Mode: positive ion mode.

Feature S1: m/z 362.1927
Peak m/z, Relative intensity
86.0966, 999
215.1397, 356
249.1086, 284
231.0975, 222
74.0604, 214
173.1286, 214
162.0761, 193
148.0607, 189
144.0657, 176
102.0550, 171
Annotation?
[M+H]+ of C15H27N3O7; a weak lead is Thr-Ile-Glu, CCC(C)C(NC(=O)C(N)C(C)O)C(=O)NC(CCC(=O)O)C(=O)O or something close to it. Retention 1.0 min.
Peaks: 74.0604 C3H8NO+; 86.0966 C5H12N+; 102.0550 C4H8NO2+; 144.0657 C6H10NO3+; 148.0607 C5H10NO4+; 162.0761 C6H12NO4+; 173.1286 C8H17N2O2+; 215.1397 C10H19N2O3+; 231.0975 C9H15N2O5+; 249.1086 C9H17N2O6+

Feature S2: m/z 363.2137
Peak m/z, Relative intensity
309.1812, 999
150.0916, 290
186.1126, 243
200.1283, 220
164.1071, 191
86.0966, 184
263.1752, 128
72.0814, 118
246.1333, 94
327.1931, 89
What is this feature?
C16H31N2O7+; most likely C16H30N2O7 as [M+H]+. No structure assigned. Retention 1.0 min.
Peaks: 72.0814 C4H10N+; 86.0966 C5H12N+; 150.0916 C9H12NO+; 164.1071 C10H14NO+; 186.1126 C9H16NO3+; 200.1283 C10H18NO3+; 246.1333 C11H20NO5+; 263.1752 C15H23N2O2+; 309.1812 C16H25N2O4+ (loss of 3 H2O)

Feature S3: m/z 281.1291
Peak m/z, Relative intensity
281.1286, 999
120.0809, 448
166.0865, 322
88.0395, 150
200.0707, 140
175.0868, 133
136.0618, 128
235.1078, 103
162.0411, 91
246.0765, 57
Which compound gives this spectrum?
By mass alone: 136.0618 C5H6N5+, 120.0809 C8H10N+, 88.0395 C3H6NO2+. Formula candidates: C17H17N2O2+ (69% of fragment height). Retention 1.0 min.

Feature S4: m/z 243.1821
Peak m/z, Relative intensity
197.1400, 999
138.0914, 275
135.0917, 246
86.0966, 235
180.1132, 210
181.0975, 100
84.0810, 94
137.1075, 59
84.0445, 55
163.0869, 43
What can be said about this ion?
Neutral losses: C2H6O to 197.1400. By mass alone: 138.0914 C8H12NO+, 137.1075 C8H13N2+, 135.0917 C8H11N2+, 86.0966 C5H12N+, 84.0810 C5H10N+, 84.0445 C4H6NO+. Formula candidates: C11H23N4O2+ (83% of fragment height). Retention 1.1 min.

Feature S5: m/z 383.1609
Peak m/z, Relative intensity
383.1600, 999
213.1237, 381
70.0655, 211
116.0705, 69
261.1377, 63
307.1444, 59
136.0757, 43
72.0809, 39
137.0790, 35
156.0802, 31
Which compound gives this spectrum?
By mass alone: 136.0757 C8H10NO+, 116.0705 C5H10NO2+, 72.0809 C4H10N+, 70.0655 C4H8N+. Retention 0.9 min.

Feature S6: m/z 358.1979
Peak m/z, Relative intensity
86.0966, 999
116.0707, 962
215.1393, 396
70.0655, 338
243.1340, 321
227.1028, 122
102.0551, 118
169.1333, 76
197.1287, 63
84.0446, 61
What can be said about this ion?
[M+H]+ of C16H27N3O6; a weak lead is Ile-Glu-Pro, CCC(C)C(N)C(=O)NC(CCC(=O)O)C(=O)N1CCCC1C(=O)O or something close to it. Retention 1.0 min.
Candidates for C16H27N3O6 [M+H]+, with the chance of each: Ile-Glu-Pro, CCC(C)C(N)C(=O)NC(CCC(=O)O)C(=O)N1CCCC1C(=O)O (0.26); Leu-Glu-Pro, CC(C)CC(N)C(=O)NC(CCC(=O)O)C(=O)N1CCCC1C(=O)O (0.08); other (0.66)
Peaks: 70.0655 C4H8N+; 84.0446 C4H6NO+; 86.0966 C5H12N+; 102.0551 C4H8NO2+; 116.0707 C5H10NO2+; 169.1333 C9H17N2O+; 197.1287 C10H17N2O2+; 215.1393 C10H19N2O3+; 227.1028 C10H15N2O4+; 243.1340 C11H19N2O4+

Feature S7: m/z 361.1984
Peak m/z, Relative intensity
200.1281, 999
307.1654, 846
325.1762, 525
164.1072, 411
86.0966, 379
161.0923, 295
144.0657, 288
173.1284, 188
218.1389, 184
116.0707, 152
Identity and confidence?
C16H29N2O7+; most likely C16H28N2O7 as [M+H]+. No structure assigned. Retention 1.1 min.
Peaks: 86.0966 C5H12N+; 116.0707 C5H10NO2+; 144.0657 C6H10NO3+; 161.0923 C6H13N2O3+; 164.1072 C10H14NO+; 173.1284 C8H17N2O2+; 200.1281 C10H18NO3+; 218.1389 C10H20NO4+; 307.1654 C16H23N2O4+ (loss of 3 H2O); 325.1762 C16H25N2O5+ (loss of 2 H2O)

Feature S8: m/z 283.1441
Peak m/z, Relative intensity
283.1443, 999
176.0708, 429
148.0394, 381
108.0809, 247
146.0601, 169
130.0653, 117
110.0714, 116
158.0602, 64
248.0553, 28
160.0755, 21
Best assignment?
C17H19N2O2+; most likely C17H18N2O2 as [M+H]+. No structure assigned. Retention 1.1 min.
Peaks: 108.0809 C7H10N+; 130.0653 C9H8N+; 146.0601 C9H8NO+; 148.0394 C8H6NO2+; 158.0602 C10H8NO+; 160.0755 C10H10NO+; 176.0708 C10H10NO2+; 283.1443 C17H19N2O2+ precursor

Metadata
Source given for the study: environmental samples
Instrument: Q Exactive
Run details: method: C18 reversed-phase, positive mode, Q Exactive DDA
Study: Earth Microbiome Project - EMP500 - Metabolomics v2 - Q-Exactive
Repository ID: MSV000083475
